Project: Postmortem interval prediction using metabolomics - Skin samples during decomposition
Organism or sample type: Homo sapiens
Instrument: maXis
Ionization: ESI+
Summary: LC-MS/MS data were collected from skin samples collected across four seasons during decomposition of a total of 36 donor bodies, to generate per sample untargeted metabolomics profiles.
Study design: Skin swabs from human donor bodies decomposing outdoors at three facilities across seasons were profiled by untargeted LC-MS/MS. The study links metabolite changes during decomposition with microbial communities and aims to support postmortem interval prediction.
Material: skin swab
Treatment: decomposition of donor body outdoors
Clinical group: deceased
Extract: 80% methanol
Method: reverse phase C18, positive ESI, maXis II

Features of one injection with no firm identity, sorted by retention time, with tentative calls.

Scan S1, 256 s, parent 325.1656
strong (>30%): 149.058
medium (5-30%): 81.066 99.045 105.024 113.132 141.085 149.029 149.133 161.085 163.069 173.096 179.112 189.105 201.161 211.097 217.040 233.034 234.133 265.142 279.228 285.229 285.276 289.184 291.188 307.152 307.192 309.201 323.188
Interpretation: Low-mass fragments fit 149.133 C11H17+, 113.132 C8H17+.

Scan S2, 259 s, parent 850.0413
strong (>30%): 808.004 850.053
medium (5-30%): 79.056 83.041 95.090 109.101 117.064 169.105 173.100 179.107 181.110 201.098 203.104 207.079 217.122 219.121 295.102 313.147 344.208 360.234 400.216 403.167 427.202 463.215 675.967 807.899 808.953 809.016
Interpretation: Neutral losses: C3H6 to 808.004. Low-mass fragments fit 117.064 C4H9N2O2+, 79.056 C6H7+.

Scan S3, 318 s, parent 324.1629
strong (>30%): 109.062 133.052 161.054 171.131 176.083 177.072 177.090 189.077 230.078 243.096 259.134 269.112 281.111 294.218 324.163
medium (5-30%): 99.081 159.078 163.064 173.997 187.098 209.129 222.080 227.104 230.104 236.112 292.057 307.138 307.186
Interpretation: Neutral losses: NH3 to 307.138.

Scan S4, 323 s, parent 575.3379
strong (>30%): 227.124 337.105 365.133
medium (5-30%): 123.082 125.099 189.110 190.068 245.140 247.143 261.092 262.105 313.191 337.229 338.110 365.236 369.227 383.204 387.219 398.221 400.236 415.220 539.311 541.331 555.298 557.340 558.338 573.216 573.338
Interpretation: Low-mass fragments fit 123.082 C8H11O+.

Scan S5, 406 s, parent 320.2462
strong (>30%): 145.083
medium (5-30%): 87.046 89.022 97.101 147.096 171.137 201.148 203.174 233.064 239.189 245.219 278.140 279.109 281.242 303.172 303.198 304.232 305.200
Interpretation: Low-mass fragments fit 97.101 C7H13+, 89.022 C3H5O3+.
